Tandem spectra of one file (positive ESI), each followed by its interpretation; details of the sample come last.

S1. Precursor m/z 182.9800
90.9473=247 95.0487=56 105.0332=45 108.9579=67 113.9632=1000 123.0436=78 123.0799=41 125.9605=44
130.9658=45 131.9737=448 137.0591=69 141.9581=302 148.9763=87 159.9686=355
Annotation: Reads as inorganic or metal-containing ion. Confidence 0.80. Observed at 138 s.

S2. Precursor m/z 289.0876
231.0830=122[C8H16NaO6+ loss of C2H2O2] 243.0758=5 271.1071=13 289.0882=1000[C10H18NaO8+ precursor]
Annotation: Tentative composition C10H18NaO8+. Confidence 0.64. Observed at 139 s.

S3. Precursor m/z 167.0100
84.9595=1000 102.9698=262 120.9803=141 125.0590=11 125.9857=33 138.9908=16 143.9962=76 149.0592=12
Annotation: Likely calcium adduct ion: CaC3H8N2O2Na+. Confidence 0.86. Observed at 143 s.

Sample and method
Source given for the study: environmental samples
MS platform: Q Exactive
Method: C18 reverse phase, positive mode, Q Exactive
Extract: solid phase extraction (PPL), methanol
Material: soil dissolved organic matter
Project: Soil DOM
